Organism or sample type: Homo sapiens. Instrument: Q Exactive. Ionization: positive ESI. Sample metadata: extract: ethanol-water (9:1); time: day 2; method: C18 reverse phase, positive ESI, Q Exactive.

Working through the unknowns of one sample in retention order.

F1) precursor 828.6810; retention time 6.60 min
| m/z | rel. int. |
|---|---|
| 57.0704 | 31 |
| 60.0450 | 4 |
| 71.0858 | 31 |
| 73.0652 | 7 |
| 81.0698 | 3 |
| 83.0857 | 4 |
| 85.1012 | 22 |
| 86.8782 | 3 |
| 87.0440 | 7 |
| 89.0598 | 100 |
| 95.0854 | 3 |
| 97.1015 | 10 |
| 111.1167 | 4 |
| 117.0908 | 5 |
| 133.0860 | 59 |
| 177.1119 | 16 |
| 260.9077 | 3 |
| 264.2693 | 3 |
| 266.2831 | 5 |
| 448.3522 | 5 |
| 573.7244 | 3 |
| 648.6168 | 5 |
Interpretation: Ion formula probably C44H94NO12+. (p = 0.69).
Possible structures for C44H90O12 [M+NH4]+ (probability): CCCCCCCCCCCCCCCCCCCCCCOCCOCCOCCOCCOCCOCCOCCOCCOCCOCCOCCO (in silico), p=0.17; none of these, p=0.83
Peaks: m/z 57.0704 C4H9+; m/z 71.0858 C5H11+; m/z 73.0652 C4H9O+; m/z 85.1012 C6H13+; m/z 87.0440 C4H7O2+; m/z 97.1015 C7H13+; m/z 111.1167 C8H15+; m/z 117.0908 C6H13O2+; m/z 266.2831 C18H36N+

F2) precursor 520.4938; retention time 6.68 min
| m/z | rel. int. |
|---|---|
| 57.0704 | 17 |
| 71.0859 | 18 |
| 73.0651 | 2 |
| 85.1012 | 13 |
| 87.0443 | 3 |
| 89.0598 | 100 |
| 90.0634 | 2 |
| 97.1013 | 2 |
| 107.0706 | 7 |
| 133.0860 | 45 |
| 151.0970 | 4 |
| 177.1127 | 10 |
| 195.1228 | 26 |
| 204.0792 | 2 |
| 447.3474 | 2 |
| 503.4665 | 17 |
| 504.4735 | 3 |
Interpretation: [M+NH4]+ of C30H62O5; a weak lead is 2-[2-[2-(2-docosoxyethoxy)ethoxy]ethoxy]ethanol, CCCCCCCCCCCCCCCCCCCCCCOCCOCCOCCOCCO or something close to it. (p = 0.58).
Possible structures for C30H62O5 [M+NH4]+ (probability): 2-[2-[2-(2-docosoxyethoxy)ethoxy]ethoxy]ethanol, CCCCCCCCCCCCCCCCCCCCCCOCCOCCOCCOCCO, p=0.58; none of these, p=0.42
Peaks: m/z 57.0704 C4H9+; m/z 71.0859 C5H11+; m/z 85.1012 C6H13+; m/z 107.0706 C4H11O3+; m/z 195.1228 C8H19O5+; m/z 503.4665 C30H63O5+ loss of NH3

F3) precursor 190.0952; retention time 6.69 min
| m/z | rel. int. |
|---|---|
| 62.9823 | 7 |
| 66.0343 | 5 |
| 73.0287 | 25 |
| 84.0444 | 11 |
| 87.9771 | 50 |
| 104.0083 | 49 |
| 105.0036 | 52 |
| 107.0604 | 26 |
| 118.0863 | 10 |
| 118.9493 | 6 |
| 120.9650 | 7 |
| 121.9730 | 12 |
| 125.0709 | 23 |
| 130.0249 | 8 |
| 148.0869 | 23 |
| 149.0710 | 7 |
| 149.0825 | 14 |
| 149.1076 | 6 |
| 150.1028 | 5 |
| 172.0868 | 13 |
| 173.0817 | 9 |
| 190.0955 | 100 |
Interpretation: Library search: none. Formula: undetermined. Fragments with one fitting formula: 118.0863 C5H12NO2+, 107.0604 C6H7N2+, 84.0444 C4H6NO+, 66.0343 C4H4N+. Possible markers: 84.0444 (glutamate or glutamine fragment).

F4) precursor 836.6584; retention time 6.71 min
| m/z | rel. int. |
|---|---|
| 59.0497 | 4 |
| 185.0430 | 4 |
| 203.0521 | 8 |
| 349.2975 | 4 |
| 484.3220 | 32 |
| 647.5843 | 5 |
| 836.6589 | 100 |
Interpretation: Likely the lipid HexCer 41:1;O3 (C47H91NO9, [M+Na]+). This ion alone may not settle the call. (p = 0.86).
Peaks: m/z 59.0497 C3H7O+; m/z 185.0430 C6H10NaO5+; m/z 203.0521 C6H12NaO6+; m/z 484.3220 C24H47NNaO7+; m/z 647.5843 C38H79O7+ loss of C9H12NNaO2; m/z 836.6589 C47H91NNaO9+ (precursor)

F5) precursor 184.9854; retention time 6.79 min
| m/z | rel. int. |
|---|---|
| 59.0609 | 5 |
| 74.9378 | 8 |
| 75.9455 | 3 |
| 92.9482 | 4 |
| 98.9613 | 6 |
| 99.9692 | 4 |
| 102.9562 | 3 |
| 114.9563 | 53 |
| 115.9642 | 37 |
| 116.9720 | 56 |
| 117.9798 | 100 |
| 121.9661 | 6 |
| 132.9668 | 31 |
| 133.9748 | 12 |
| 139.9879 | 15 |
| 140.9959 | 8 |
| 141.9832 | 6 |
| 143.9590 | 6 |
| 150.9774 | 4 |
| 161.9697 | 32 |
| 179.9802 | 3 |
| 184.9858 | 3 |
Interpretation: Reads as inorganic or metal-containing ion. (p = 0.80)

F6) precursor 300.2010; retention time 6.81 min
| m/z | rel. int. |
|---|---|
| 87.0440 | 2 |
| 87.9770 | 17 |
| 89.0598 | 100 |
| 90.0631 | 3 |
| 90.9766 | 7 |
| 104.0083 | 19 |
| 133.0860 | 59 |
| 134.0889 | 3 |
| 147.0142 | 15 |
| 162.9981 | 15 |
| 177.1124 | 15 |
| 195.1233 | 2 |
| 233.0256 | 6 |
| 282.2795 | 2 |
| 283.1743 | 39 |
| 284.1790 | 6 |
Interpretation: [M+NH4]+ of C12H26O7, probably Hexaethylene glycol, OCCOCCOCCOCCOCCOCCO. Likely class: Organooxygen compounds. (p = 0.71).
Possible structures for C12H26O7 [M+NH4]+ (probability): Hexaethylene glycol, OCCOCCOCCOCCOCCOCCO, p=0.71; none of these, p=0.29
Peaks: m/z 89.0598 C4H9O2+ (piece *CCOCCO); m/z 133.0860 C6H13O3+ (piece *CCOCCOCCO); m/z 283.1743 C12H27O7+ loss of NH3

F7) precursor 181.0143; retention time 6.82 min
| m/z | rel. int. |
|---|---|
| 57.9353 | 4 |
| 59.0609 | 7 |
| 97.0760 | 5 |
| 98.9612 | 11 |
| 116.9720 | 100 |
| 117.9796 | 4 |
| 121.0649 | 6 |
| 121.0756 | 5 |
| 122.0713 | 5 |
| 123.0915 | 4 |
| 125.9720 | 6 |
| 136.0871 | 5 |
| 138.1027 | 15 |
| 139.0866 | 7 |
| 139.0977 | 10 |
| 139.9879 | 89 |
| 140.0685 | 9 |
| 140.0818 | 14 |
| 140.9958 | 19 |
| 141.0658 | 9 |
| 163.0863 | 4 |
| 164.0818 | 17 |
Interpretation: Likely nickel adduct ion: NiC6H9N3+. (p = 0.54)

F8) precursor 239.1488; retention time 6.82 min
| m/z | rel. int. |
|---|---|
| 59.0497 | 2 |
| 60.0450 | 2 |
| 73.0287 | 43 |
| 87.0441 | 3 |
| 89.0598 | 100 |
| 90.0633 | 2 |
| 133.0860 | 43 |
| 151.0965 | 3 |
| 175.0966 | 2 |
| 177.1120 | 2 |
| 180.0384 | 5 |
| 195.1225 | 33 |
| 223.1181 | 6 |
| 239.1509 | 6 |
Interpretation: [M+H]+ of C10H22O6, probably pentaethylene glycol, OCCOCCOCCOCCOCCO. (p = 0.88).
Possible structures for C10H22O6 [M+H]+ (probability): pentaethylene glycol, OCCOCCOCCOCCOCCO, p=0.88; none of these, p=0.12
Peaks: m/z 73.0287 C3H5O2+ loss of C7H18O4; m/z 89.0598 C4H9O2+ (piece *CCOCCO); m/z 133.0860 C6H13O3+ (piece *CCOCCOCCO); m/z 195.1225 C8H19O5+ loss of C2H4O; m/z 223.1181 C9H19O6+ loss of CH4; m/z 239.1509 C10H23O6+ (precursor)
